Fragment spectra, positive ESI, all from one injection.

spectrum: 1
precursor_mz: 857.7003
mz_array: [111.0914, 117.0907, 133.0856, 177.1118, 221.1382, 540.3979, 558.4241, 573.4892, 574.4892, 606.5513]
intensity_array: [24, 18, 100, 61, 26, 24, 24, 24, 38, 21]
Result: Fragments with one fitting formula: 133.0856 C6H13O3+, 117.0907 C6H13O2+, 111.0914 C6H11N2+. The spectrum may be mixed. tR 8.8 min. Energy setting: 35.

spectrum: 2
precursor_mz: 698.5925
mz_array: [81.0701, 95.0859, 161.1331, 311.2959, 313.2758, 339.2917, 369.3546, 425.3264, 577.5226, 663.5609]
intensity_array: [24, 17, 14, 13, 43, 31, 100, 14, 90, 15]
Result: Tentative composition C41H80NO7+. tR 8.8 min. Energy setting: 35.

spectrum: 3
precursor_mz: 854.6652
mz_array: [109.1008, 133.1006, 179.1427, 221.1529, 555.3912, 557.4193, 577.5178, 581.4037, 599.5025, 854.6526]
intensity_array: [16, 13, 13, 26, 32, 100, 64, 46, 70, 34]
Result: Fragments with one fitting formula: 133.1006 C10H13+, 109.1008 C8H13+. The spectrum may be mixed. tR 8.8 min. Energy setting: 35.

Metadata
Organism or sample type: Homo sapiens
MS platform: Obitrap ID-X Tribrid
Sample: method: reversed-phase C18, positive ESI, lipidomics; decomposition stage: Fresh; material: tibial bone; clinical group: deceased body donor; time: 2-10 days (fresh, pre-placement)
Project: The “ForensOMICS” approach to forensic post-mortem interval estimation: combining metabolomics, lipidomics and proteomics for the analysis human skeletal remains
